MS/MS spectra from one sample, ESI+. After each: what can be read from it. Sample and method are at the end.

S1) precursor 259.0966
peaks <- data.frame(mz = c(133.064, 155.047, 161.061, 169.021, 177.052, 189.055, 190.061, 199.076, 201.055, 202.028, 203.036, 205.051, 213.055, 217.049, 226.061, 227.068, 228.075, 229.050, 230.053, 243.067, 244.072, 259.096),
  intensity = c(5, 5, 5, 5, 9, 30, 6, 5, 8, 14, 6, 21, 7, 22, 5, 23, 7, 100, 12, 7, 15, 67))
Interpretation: Likely formula C15H14O4 ([M+H]+, ion C15H15O4+). Likely class: Coumarins and derivatives. Estimated probability 0.90. tR 1.7 min.
Annotated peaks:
m/z 133.064 C9H9O+
m/z 155.047 C11H7O+
m/z 189.055 C11H9O3+ (loss of C4H6O)
m/z 199.076 C13H11O2+ (loss of C2H4O2)
m/z 201.055 C12H9O3+ (loss of C3H6O)
m/z 213.055 C13H9O3+ (loss of C2H6O)
m/z 217.049 C12H9O4+ (loss of C3H6)
m/z 227.068 C14H11O3+ (loss of CH4O)
m/z 229.050 C13H9O4+ (loss of C2H6)
m/z 259.096 C15H15O4+ (precursor)
Structure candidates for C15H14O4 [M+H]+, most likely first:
Xanthoxyletin, COc1c2c(cc3oc(=O)ccc13)OC(C)(C)C=C2, p=0.24
5-Methoxyseselin, COc1cc2c(c3oc(=O)ccc13)C=CC(C)(C)O2, p=0.07
none of these, p=0.69

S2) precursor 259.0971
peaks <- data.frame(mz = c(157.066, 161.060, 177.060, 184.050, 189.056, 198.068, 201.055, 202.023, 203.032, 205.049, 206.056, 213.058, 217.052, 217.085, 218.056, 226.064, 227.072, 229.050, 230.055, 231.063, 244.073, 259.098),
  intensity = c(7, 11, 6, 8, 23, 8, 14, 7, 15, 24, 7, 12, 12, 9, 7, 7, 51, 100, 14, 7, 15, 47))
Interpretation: Likely formula C15H14O4 ([M+H]+, ion C15H15O4+). Likely class: Coumarins and derivatives. Estimated probability 0.90. tR 2.2 min.
Annotated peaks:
m/z 161.060 C10H9O2+ (loss of C5H6O2)
m/z 189.056 C11H9O3+ (loss of C4H6O)
m/z 201.055 C12H9O3+ (loss of C3H6O)
m/z 203.032 C11H7O4+ (loss of C4H8)
m/z 205.049 C11H9O4+ (loss of C4H6)
m/z 217.085 C13H13O3+ (loss of C2H2O)
m/z 229.050 C13H9O4+ (loss of C2H6)
m/z 231.063 C13H11O4+ (loss of C2H4)
m/z 259.098 C15H15O4+ (precursor)
Structure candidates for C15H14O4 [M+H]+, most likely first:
Xanthoxyletin, COc1c2c(cc3oc(=O)ccc13)OC(C)(C)C=C2, p=0.24
5-Methoxyseselin, COc1cc2c(c3oc(=O)ccc13)C=CC(C)(C)O2, p=0.07
none of these, p=0.69

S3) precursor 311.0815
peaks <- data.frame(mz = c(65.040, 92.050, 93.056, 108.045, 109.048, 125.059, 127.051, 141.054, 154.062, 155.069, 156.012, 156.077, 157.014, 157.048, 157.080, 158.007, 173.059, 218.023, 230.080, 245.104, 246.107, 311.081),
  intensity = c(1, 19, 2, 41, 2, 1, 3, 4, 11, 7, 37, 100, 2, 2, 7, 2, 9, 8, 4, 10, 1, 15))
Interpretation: [M+H]+ of C12H14N4O4S, probably Sulfadimethoxine, COc1cc(NS(=O)(=O)c2ccc(N)cc2)nc(OC)n1. Estimated probability 0.79. tR 3.9 min.
Annotated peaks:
m/z 92.050 C6H6N+ from *c1ccc(N)cc1
m/z 108.045 C6H6NO+
m/z 155.069 C8H11O3+
m/z 156.012 C6H6NO2S+ from *S(=O)(=O)c1ccc(N)cc1
m/z 156.077 C6H10N3O2+ from *Nc1cc(OC)nc(OC)n1
m/z 218.023 C6H8N3O4S+ from *S(=O)(=O)Nc1cc(OC)nc(OC)n1
m/z 245.104 C12H13N4O2+ (loss of H2O2S)
m/z 311.081 C12H15N4O4S+ (precursor)
Structure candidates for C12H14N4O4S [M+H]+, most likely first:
Sulfadimethoxine, COc1cc(NS(=O)(=O)c2ccc(N)cc2)nc(OC)n1, p=0.79
sulphamoprine, COc1cc(OC)nc(NS(=O)(=O)c2ccc(N)cc2)n1, p=0.09
Sulfadoxine, COc1ncnc(NS(=O)(=O)c2ccc(N)cc2)c1OC, p=0.05
none of these, p=0.07

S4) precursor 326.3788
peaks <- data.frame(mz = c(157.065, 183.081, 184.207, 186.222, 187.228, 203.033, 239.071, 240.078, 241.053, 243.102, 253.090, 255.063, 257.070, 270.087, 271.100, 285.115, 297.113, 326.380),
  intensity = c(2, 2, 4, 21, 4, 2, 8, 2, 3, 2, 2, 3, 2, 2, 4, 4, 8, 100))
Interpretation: Likely Didecyl-dimethylammonium, CCCCCCCCCC[N+](C)(C)CCCCCCCCCC or a close isomer (C22H48N, [M]+). tR 7.1 min.

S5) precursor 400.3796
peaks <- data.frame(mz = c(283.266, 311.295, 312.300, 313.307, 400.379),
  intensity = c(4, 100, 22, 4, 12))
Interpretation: Tentatively 2-hydroxyethyl-dimethyl-(2-octadecanoyloxyethyl)azanium, CCCCCCCCCCCCCCCCCC(=O)OCC[N+](C)(C)CCO or a related isomer (C24H50NO3, [M]+). Estimated probability 0.59. tR 7.3 min.
Annotated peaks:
m/z 311.295 C20H39O2+ (loss of C4H11NO)
m/z 400.379 C24H50NO3+ (precursor)
Structure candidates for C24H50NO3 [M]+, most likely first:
2-hydroxyethyl-dimethyl-(2-octadecanoyloxyethyl)azanium, CCCCCCCCCCCCCCCCCC(=O)OCC[N+](C)(C)CCO, p=0.59
none of these, p=0.41

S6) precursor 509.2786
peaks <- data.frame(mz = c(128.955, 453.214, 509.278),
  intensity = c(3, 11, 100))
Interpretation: Tentatively CC(C)(C)c1cc2c(c(C(C)(C)C)c1)OP(=O)(O)Oc1c(cc(C(C)(C)C)cc1C(C)(C)C)C2 (C29H43O4P, [M+Na]+). Another ion of the same compound would help confirm this. Estimated probability 0.53. tR 7.5 min.
Annotated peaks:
m/z 453.214 C25H35NaO4P+ (loss of C4H8)
m/z 509.278 C29H43NaO4P+ (precursor)

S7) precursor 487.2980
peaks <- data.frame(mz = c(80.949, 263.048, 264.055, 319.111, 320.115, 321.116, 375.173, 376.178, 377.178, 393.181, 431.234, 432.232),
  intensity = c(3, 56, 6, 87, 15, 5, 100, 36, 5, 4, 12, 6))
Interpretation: Tentatively CC(C)(C)c1cc2c(c(C(C)(C)C)c1)OP(=O)(O)Oc1c(cc(C(C)(C)C)cc1C(C)(C)C)C2 (C29H43O4P, [M+H]+). Likely class: Organic phosphoric acids and derivatives. Estimated probability 0.58. tR 7.5 min.
Annotated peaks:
m/z 319.111 C17H20O4P+
m/z 375.173 C21H28O4P+
m/z 431.234 C25H36O4P+ (loss of C4H8)
Structure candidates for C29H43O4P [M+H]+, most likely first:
CC(C)(C)c1cc2c(c(C(C)(C)C)c1)OP(=O)(O)Oc1c(cc(C(C)(C)C)cc1C(C)(C)C)C2, p=0.58
none of these, p=0.42

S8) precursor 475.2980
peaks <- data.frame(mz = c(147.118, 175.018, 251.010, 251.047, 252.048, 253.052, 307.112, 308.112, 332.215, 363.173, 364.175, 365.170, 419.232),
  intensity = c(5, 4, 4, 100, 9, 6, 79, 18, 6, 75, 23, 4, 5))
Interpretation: Likely formula C28H43O4P ([M+H]+, ion C28H44O4P+). tR 7.8 min.

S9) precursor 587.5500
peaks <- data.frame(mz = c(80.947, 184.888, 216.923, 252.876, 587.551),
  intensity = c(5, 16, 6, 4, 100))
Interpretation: Ion formula C36H72N2NaO2+; adduct and structure open. Another ion of the same compound would help confirm this. tR 9.2 min.

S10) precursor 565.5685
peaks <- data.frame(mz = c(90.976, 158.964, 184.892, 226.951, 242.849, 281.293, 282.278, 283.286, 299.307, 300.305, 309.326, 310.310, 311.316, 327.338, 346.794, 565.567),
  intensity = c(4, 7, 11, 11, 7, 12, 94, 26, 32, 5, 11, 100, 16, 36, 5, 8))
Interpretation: Likely N-[2-(hexadecanoylamino)ethyl]octadecanamide, CCCCCCCCCCCCCCCCCC(=O)NCCNC(=O)CCCCCCCCCCCCCCC or a close isomer (C36H72N2O2, [M+H]+). Likely class: Fatty Acyls. Estimated probability 0.73. tR 9.3 min.
Annotated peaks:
m/z 281.293 C18H37N2+
m/z 282.278 C18H36NO+
m/z 299.307 C18H39N2O+
m/z 309.326 C20H41N2+
m/z 310.310 C20H40NO+
m/z 327.338 C20H43N2O+
m/z 565.567 C36H73N2O2+ (precursor)
Structure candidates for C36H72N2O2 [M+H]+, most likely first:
N-[2-(hexadecanoylamino)ethyl]octadecanamide, CCCCCCCCCCCCCCCCCC(=O)NCCNC(=O)CCCCCCCCCCCCCCC, p=0.73
none of these, p=0.27

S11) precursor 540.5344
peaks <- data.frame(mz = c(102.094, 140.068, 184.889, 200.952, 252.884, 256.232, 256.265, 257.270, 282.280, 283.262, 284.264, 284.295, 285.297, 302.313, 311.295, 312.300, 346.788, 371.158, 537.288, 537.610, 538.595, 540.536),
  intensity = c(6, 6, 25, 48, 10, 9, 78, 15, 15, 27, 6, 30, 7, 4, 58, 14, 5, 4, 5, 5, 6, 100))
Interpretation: Ion formula C34H70NO3+; adduct and structure open. This scan alone may not settle the call. Estimated probability 0.95. tR 9.4 min.
Annotated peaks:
m/z 256.265 C16H34NO+
m/z 282.280 C18H36NO+
m/z 283.262 C18H35O2+
m/z 284.295 C18H38NO+
m/z 311.295 C20H39O2+
m/z 540.536 C34H70NO3+ (precursor)

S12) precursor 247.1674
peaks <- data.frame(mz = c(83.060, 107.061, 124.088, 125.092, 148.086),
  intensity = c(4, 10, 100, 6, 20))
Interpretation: Best ion formula, uncertain: C12H19N6+. Estimated probability 0.74. tR 9.7 min.
Annotated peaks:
m/z 83.060 C4H7N2+
m/z 107.061 C6H7N2+
m/z 124.088 C6H10N3+
m/z 148.086 C8H10N3+ (loss of C4H9N3)

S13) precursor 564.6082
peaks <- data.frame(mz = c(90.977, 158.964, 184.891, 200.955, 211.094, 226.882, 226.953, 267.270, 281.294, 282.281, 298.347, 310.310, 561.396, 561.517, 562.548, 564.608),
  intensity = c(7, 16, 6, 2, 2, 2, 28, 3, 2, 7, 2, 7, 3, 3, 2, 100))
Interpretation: Reads as inorganic or metal-containing ion. Estimated probability 0.80. tR 9.8 min.

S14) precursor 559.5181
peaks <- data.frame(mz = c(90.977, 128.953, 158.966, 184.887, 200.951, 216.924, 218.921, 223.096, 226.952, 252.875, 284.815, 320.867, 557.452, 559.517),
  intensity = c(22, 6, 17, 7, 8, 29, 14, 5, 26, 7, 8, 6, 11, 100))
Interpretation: Reads as inorganic or metal-containing ion. Estimated probability 0.80. tR 10.0 min.

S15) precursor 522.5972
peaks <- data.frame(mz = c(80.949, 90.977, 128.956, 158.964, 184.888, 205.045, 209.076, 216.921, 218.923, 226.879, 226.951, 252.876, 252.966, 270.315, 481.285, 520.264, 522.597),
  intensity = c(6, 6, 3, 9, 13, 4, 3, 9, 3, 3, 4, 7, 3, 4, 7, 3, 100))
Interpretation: Reads as inorganic or metal-containing ion. Estimated probability 0.80. tR 10.1 min.

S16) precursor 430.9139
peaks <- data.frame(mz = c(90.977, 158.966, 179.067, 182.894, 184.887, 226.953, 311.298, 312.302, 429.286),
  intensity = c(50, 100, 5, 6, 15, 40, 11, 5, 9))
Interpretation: Probably not a sample metabolite as such: salt cluster ion, C6H6O12Na7+. Estimated probability 0.84. tR 10.1 min.

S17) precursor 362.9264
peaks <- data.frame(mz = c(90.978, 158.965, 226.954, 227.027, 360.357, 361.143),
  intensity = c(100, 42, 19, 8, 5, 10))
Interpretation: Probably not a sample metabolite as such: salt cluster ion, C2H9O10SNa6+. Estimated probability 0.97. tR 10.2 min.

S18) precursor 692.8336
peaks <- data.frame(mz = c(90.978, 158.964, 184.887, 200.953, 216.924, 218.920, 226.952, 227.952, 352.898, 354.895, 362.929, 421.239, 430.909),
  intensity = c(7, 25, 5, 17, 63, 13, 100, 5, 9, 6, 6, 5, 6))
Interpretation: Reads as inorganic or metal-containing ion. Estimated probability 0.80. tR 10.2 min.

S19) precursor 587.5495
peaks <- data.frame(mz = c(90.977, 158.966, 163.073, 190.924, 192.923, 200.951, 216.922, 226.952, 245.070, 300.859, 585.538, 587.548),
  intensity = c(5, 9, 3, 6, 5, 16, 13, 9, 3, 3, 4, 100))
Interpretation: Reads as inorganic or metal-containing ion. Estimated probability 0.80. tR 10.4 min.

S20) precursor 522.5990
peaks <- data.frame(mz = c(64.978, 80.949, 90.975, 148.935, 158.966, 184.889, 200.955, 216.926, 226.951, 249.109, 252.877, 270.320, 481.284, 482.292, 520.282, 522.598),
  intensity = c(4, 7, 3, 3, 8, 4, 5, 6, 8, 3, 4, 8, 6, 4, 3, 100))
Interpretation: Reads as inorganic or metal-containing ion. Estimated probability 0.80. tR 10.5 min.

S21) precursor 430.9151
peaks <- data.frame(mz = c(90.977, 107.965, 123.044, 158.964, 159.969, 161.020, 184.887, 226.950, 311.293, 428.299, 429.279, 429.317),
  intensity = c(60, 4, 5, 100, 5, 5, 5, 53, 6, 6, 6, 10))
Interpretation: Probably not a sample metabolite as such: salt cluster ion, C6H6O12Na7+. Estimated probability 0.84. tR 10.6 min.

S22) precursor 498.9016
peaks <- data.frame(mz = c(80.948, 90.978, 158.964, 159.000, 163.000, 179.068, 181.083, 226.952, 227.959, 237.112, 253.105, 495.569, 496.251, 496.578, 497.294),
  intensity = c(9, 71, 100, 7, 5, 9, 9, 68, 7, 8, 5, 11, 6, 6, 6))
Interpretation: Probably not a sample metabolite as such: salt cluster ion, C7H3O10F6Na6+. Estimated probability 0.96. tR 10.6 min.

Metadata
Acquired on: maXis
Run type: blank
Method: C18 reverse phase, positive ESI, Bruker maXis Impact
Dataset: SEED - Mouse Fecal Samples
Repository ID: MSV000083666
